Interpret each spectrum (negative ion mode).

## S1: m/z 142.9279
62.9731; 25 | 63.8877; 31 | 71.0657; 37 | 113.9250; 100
Reads as inorganic or metal-containing ion. The spectrum may be mixed. Elutes at 757 s. Energy setting: 21.5.

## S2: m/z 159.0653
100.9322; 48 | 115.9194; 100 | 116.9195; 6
Reads as inorganic or metal-containing ion. The spectrum may be mixed. Elutes at 758 s. Energy setting: 21.5.

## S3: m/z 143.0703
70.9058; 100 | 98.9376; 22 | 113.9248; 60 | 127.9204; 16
Reads as inorganic or metal-containing ion. This scan alone may not settle the call. The spectrum may be mixed. Elutes at 760 s. Energy setting: 21.5.

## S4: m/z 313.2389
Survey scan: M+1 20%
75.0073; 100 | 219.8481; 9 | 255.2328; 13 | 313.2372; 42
The ion is C18H33O4-. May be an in-source fragment. Elutes at 757 s. Energy setting: 21.5.

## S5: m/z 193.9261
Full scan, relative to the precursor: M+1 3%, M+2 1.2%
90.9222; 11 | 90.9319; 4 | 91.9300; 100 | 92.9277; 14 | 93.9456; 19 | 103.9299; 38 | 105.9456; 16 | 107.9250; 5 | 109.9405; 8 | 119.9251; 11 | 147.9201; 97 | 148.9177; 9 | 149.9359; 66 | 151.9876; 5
Reads as inorganic or metal-containing ion. Elutes at 759 s. Energy setting: 21.5.

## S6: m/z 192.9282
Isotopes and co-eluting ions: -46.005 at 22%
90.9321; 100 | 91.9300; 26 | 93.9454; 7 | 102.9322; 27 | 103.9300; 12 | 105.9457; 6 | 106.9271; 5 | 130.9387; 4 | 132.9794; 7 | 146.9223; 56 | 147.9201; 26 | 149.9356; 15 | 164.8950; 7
Reads as inorganic or metal-containing ion. Elutes at 759 s. Energy setting: 21.5.

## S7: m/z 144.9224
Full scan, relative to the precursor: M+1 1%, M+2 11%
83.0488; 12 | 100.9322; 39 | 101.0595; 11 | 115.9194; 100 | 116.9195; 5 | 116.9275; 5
Reads as inorganic or metal-containing ion. Elutes at 760 s. Energy setting: 21.5.

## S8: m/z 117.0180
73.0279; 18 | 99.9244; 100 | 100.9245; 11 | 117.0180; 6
Reads as inorganic or metal-containing ion. The spectrum may be mixed. Elutes at 757 s. Energy setting: 21.5.

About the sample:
Sample origin: Solanum lycopersicum
Mass spectrometer: Thermo Q Exactive Plus Orbitrap
Material: roots
Extract: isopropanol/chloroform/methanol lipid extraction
Strain: Moneymaker
Treatment: control (no waterlogging)
Method: C30 reversed phase, negative mode
Run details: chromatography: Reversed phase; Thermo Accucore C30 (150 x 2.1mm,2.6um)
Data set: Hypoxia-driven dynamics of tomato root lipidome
